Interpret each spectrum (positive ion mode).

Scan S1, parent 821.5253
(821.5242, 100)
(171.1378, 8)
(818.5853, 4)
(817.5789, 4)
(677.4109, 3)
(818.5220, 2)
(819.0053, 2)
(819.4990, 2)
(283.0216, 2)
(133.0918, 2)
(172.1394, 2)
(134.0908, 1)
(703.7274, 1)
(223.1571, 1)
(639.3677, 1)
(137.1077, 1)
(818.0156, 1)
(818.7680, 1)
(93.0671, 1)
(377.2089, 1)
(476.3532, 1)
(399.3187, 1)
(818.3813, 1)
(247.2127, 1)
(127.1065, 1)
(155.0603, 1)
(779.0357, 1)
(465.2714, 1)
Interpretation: Best ion formula, uncertain: C40H78NaO15+. A better scan would help confirm this. Retention 7.0 min.

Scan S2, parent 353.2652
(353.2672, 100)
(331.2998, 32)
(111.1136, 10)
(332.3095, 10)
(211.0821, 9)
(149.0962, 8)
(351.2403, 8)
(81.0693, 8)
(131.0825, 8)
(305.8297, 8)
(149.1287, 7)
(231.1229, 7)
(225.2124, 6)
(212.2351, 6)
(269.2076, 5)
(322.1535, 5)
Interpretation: Ion formula C19H38NaO4+; adduct and structure open. Another ion of the same compound would help confirm this. Retention 7.1 min.

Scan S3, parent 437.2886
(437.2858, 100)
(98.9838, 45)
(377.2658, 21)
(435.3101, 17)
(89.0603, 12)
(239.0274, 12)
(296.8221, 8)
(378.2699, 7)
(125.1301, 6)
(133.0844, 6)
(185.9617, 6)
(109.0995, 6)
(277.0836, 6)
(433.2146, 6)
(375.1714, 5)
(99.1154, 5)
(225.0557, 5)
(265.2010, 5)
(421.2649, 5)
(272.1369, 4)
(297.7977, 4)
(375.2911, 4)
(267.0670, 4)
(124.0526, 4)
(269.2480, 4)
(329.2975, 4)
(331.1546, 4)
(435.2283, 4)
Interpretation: Mass differences fit C2H4O2 to 377.2658. Best ion formula, uncertain: C23H42NaO6+. A better scan would help confirm this. Retention 7.3 min.

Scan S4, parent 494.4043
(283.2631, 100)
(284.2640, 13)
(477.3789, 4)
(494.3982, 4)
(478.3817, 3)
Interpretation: Ion formula C26H56NO7+; adduct and structure open. Much of the strong signal is not assigned to this ion. Retention 7.5 min.

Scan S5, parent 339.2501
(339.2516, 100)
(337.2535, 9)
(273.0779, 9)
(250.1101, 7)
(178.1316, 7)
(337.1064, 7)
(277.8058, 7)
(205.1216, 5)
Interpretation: Best ion formula, uncertain: C18H36NaO4+. A better scan would help confirm this. Retention 7.0 min.

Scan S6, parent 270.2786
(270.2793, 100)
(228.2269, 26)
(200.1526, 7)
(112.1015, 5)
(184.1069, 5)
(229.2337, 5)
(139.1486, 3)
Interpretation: Best ion formula, uncertain: C17H36NO+. Retention 7.3 min.

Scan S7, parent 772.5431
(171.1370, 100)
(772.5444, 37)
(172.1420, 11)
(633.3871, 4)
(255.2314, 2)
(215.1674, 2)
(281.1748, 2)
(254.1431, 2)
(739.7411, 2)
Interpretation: Likely CCCCCCCC(=O)OCCOCCOCCOCCOCCOCCOCCOCCOCCOCCOCCOC(=O)CCCCCCC (C38H74O14, [M+NH4]+). Retention 7.0 min.
Candidates for C38H74O14 [M+NH4]+, with the chance of each: CCCCCCCC(=O)OCCOCCOCCOCCOCCOCCOCCOCCOCCOCCOCCOC(=O)CCCCCCC (70%); CCCCCCCC(=O)OCCOCCOCCOCCOCCOCCOCCOCCOCCOCCOCCOC(=O)C(CC)CCCC (6%); CCCCC(CC)C(=O)OCCOCCOCCOCCOCCOCCOCCOCCOCCOCCOCCOC(=O)C(CC)CCCC (4%); not listed (20%)

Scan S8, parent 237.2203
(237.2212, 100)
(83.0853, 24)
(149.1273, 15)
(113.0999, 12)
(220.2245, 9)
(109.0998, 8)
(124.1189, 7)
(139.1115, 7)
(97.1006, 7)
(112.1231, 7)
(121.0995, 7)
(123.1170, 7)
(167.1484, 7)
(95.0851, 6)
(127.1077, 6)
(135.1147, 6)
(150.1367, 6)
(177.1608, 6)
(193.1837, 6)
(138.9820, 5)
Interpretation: Main product ions: 139.1115 C9H15O+, 123.1170 C9H15+, 97.1006 C7H13+, 95.0851 C7H11+, 83.0853 C6H11+. C16H29O+; most likely C16H28O as [M+H]+. No structure assigned. Retention 7.1 min.

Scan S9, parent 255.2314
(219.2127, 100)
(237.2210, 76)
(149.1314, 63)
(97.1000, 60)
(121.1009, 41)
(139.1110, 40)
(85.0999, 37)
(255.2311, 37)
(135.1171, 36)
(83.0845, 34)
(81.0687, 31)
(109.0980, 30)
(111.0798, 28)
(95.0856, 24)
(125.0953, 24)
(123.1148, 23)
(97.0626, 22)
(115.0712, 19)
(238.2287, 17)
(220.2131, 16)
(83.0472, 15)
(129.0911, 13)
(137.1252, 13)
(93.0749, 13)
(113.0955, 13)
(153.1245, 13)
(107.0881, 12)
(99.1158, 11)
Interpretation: Mass differences fit H2O to 237.2210. Ion formula C16H31O2+; adduct and structure open. Retention 7.1 min.

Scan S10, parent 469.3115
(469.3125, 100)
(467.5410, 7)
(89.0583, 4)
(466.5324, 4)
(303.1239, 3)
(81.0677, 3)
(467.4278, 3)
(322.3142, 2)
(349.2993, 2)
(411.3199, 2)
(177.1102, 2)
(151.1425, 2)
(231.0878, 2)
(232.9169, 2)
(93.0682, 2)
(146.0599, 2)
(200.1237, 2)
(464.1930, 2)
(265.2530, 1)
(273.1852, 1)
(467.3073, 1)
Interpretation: Best ion formula, uncertain: C24H46NaO7+. Another ion of the same compound would help confirm this. Retention 7.4 min.

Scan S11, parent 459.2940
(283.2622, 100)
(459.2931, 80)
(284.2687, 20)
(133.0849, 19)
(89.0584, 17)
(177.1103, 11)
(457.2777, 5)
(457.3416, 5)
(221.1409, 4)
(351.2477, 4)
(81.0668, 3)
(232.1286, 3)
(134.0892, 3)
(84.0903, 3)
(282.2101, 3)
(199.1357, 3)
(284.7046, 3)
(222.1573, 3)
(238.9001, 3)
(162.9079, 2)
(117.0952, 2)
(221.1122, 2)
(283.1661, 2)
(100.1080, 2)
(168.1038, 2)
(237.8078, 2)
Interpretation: Mass differences fit C6H8O6 to 283.2622. Best ion formula, uncertain: C24H43O8+. A better scan would help confirm this. Retention 7.3 min.

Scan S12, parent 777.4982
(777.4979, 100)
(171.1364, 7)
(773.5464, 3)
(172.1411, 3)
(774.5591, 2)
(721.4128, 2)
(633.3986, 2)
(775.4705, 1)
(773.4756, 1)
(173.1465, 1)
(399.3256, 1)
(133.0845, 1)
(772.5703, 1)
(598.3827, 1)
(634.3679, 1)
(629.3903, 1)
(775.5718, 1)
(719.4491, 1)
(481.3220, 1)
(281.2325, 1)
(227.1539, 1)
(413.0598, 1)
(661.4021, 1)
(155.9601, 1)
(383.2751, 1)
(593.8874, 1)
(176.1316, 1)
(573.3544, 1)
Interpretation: Best ion formula, uncertain: C38H74NaO14+. A better scan would help confirm this. Retention 7.0 min.

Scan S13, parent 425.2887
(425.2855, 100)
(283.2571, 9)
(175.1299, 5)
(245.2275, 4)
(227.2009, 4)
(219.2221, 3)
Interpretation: Best ion formula, uncertain: C22H42NaO6+. A better scan would help confirm this. Retention 7.5 min.

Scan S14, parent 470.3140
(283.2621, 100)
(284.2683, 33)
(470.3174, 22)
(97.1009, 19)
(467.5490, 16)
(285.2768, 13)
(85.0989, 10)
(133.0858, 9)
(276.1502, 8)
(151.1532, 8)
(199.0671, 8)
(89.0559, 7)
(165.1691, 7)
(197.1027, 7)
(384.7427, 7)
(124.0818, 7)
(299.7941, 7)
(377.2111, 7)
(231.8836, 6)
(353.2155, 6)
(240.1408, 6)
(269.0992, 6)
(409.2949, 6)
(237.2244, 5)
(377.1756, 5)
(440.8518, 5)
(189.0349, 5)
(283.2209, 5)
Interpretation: Best ion formula, uncertain: C25H44NO7+. A better scan would help confirm this. Retention 7.3 min.

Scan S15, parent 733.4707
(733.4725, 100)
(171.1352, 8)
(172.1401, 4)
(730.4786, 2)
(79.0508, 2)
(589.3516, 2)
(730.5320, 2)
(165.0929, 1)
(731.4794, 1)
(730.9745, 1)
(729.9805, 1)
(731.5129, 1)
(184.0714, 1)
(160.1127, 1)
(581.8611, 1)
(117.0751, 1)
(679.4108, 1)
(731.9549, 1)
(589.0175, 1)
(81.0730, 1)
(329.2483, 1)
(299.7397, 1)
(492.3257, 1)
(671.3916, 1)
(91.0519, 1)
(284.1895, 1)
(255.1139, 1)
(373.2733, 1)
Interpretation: Ion formula C36H70NaO13+; adduct and structure open. A better scan would help confirm this. Retention 7.0 min.

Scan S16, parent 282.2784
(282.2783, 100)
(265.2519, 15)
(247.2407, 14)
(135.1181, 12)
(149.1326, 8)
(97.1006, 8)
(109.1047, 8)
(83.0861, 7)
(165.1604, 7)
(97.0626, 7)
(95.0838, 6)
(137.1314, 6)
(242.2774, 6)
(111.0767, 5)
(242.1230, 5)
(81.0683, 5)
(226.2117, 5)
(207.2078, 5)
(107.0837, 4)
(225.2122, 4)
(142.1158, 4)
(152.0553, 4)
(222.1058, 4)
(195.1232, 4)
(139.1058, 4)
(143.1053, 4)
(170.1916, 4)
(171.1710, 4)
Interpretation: Mass differences fit NH3 to 265.2519, H2O + NH3 to 247.2407. Likely the lipid FA 18:1 amide (C18H35NO, [M+H]+). Retention 7.2 min.

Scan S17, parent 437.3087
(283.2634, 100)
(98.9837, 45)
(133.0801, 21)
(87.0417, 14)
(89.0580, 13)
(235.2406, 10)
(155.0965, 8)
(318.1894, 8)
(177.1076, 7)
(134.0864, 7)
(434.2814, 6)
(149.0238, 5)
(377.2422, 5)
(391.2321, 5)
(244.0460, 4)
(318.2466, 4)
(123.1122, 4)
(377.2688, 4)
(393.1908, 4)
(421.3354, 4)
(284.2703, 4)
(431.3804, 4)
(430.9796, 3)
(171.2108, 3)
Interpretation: Best ion formula, uncertain: C22H45O8+. A better scan would help confirm this. Retention 7.4 min.

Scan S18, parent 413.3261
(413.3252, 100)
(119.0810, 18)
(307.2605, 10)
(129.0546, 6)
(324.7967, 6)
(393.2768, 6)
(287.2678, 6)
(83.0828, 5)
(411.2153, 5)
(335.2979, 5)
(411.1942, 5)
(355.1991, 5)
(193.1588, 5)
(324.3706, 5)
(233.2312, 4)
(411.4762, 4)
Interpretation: Best ion formula, uncertain: C24H45O5+. A better scan would help confirm this. Retention 7.3 min.

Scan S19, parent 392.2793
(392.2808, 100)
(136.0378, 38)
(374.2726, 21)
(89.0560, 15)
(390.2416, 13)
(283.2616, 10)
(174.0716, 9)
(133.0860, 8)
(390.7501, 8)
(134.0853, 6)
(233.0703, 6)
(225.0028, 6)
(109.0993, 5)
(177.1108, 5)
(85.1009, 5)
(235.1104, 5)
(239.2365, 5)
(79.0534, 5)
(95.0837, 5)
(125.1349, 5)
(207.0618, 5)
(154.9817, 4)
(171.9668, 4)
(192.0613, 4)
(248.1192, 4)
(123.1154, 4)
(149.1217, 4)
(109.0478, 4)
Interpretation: Best ion formula, uncertain: C23H38NO4+. Retention 7.4 min.

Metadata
Source: Homo sapiens
MS platform: maXis impact HD
Preparation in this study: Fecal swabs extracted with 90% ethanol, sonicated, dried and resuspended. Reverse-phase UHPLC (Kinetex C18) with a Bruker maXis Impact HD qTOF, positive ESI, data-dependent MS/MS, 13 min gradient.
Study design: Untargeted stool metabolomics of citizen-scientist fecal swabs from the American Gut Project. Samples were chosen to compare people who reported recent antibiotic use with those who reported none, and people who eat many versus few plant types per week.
Extract: 90% ethanol-water
Method: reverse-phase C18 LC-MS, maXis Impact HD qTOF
Material: stool (fecal swab)
Project: American Gut Phase 1 - Metabolomics
